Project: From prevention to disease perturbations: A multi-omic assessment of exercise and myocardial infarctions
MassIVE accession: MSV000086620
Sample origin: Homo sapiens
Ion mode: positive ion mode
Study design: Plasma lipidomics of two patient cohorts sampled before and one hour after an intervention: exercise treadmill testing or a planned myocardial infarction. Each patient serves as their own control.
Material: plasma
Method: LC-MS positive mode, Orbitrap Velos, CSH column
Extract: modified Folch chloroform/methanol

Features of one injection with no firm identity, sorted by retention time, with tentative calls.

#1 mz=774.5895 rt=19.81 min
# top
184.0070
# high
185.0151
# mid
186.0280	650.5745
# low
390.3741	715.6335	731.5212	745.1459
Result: Ion formula probably C46H80NO8+. A better scan would help confirm this.

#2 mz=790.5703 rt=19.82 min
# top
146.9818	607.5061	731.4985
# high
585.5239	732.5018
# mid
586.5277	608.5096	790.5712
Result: C44H82NNaO7P+; most likely C44H82NO7P as [M+Na]+. No structure assigned. Class: Glycerophospholipids. (p = 0.74).
Annotated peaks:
- 146.9818 = C2H5NaO4P+
- 731.4985 = C41H73NaO7P+ (loss of C3H9N)
- 790.5712 = C44H82NNaO7P+ (precursor)

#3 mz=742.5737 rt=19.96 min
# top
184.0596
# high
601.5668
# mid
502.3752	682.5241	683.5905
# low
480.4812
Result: Ion formula probably C42H81NO7P+. (p = 0.72).
Annotated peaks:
- 184.0596 = C8H10NO4+
- 601.5668 = C37H78O3P+ (loss of C5H3NO4)

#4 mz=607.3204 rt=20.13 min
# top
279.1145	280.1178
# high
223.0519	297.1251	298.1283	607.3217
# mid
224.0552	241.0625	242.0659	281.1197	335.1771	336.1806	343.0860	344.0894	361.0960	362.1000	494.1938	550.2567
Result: Ion formula probably C33H51O6P2+. What was isolated is the M+2 isotope of that ion.

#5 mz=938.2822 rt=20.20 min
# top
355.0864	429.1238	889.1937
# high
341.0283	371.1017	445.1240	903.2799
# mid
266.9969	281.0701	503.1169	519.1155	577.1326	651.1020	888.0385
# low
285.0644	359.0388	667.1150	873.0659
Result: Likely siloxane background ion. A better scan would help confirm this. (p = 0.93)

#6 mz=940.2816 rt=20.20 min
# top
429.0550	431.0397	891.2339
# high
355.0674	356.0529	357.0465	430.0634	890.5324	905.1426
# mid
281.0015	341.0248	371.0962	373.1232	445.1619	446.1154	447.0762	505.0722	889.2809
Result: Likely siloxane background ion. A better scan would help confirm this. (p = 0.93)

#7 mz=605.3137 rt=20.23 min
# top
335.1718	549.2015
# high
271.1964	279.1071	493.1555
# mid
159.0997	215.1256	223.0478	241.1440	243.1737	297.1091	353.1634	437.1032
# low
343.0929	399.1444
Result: Composition C33H51O6P2+; not identified further. A better scan would help confirm this.

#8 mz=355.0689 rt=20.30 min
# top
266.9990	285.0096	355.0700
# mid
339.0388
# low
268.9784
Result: Likely siloxane background ion. (p = 0.95)

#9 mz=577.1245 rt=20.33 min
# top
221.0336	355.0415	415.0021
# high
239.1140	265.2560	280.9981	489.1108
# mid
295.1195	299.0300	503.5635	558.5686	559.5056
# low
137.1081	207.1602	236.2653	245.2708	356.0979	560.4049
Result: Likely siloxane background ion. A better scan would help confirm this. (p = 0.93)

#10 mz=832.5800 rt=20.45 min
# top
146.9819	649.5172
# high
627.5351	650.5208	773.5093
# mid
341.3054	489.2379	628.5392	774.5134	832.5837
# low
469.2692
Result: Ion formula probably C46H84NNaO8P+. Class: Glycerophospholipids. (p = 0.77).
Annotated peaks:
- 146.9819 = C2H5NaO4P+
- 341.3054 = C21H41O3+
- 489.2379 = C25H39NaO6P+
- 627.5351 = C41H71O4+
- 773.5093 = C43H75NaO8P+ (loss of C3H9N)
- 832.5837 = C46H84NNaO8P+ (precursor)

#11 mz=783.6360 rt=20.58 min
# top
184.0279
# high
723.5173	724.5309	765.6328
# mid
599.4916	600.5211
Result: C45H88N2O6P+; most likely C45H87N2O6P as [M+H]+. No structure assigned. Class: Sphingolipids. A better scan would help confirm this. (p = 0.91).
Annotated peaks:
- 184.0279 = C8H9O3P+•
- 599.4916 = C34H68N2O4P+ (loss of C11H20O2)

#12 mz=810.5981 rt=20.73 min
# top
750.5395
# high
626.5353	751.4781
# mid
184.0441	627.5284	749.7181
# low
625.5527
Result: Ion formula probably C46H85NO8P+.

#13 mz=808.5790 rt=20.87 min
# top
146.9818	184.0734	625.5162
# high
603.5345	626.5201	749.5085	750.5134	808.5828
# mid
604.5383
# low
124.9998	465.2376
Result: Ion formula probably C44H84NNaO8P+. A better scan would help confirm this. (p = 0.66).
Annotated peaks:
- 146.9818 = C2H5NaO4P+
- 749.5085 = C41H75NaO8P+ (loss of C3H9N)
- 750.5134 = C41H76NaO8P+•
- 808.5828 = C44H84NNaO8P+ (precursor)

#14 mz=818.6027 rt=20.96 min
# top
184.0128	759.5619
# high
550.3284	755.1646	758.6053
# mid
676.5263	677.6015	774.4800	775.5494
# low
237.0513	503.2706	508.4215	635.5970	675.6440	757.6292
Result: Probably PC O-40:7, C48H84NO7P, as [M+H]+. A better scan would help confirm this. (p = 0.76).
Annotated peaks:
- 550.3284 = C30H49NO6P+
- 676.5263 = C37H75NO7P+ (loss of C11H10)

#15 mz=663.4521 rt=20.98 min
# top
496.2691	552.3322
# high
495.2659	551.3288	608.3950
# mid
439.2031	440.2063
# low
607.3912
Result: Likely Tris(2,4-di-tert-butylphenyl)phosphate, CC(C)(C)c1ccc(OP(=O)(Oc2ccc(C(C)(C)C)cc2C(C)(C)C)Oc2ccc(C(C)(C)C)cc2C(C)(C)C)c(C(C)(C)C)c1 (C42H63O4P, [M+H]+).

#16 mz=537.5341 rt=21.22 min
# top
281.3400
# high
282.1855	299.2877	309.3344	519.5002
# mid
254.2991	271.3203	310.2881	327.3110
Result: Ion formula probably C34H69N2O2+. A better scan would help confirm this. Much of the strong signal is not assigned to this ion.

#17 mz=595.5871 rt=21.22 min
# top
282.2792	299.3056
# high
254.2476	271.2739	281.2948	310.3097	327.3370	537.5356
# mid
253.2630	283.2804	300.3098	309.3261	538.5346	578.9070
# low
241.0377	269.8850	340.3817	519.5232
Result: Tentative formulas, best first: C36H75N4O2+ (76% of fragment height). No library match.

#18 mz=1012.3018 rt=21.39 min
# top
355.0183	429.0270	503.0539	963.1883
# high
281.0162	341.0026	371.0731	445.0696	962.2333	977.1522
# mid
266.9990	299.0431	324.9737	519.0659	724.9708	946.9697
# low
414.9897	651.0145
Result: Likely siloxane background ion. A better scan would help confirm this. (p = 0.93)

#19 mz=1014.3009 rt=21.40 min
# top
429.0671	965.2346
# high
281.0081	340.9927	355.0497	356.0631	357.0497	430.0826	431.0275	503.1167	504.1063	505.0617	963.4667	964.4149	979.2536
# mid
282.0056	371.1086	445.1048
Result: Likely siloxane background ion. A better scan would help confirm this. (p = 0.93)

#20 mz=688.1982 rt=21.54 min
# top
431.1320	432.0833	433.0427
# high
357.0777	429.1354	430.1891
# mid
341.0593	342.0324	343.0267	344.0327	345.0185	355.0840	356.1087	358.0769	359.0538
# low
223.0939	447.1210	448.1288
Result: Tentative formulas, best first: C34H35NNaO13+ (98% of fragment height). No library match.

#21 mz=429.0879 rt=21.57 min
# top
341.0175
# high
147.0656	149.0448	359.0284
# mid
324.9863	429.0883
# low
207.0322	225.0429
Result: Likely siloxane background ion. (p = 0.95)

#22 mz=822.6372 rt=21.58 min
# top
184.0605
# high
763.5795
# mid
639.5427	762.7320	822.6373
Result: A weak lead: PC O-40:5, C48H88NO7P, [M+H]+. A better scan would help confirm this. (p = 0.70).
Annotated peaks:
- 184.0605 = C8H10NO4+
- 822.6373 = C48H89NO7P+ (precursor)

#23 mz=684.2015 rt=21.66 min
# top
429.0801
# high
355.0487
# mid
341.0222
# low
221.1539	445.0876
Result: Likely siloxane background ion. A better scan would help confirm this. (p = 0.93)

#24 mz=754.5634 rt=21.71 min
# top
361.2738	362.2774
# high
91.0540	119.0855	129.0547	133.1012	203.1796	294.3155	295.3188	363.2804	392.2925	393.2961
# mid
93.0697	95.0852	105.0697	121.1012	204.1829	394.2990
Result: Low-mass fragments fit 133.1012 C10H13+, 129.0547 C6H9O3+, 121.1012 C9H13+, 119.0855 C9H11+, 105.0697 C8H9+, 95.0852 C7H11+, 93.0697 C7H9+, 91.0540 C7H7+. Often a marker: 91.0540 (benzyl or tropylium); isomers are possible. Formula: undetermined. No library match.

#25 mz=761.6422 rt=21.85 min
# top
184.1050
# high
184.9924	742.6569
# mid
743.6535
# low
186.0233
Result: Ion formula probably C43H88N2O6P+. What was isolated is the M+2 isotope of that ion.
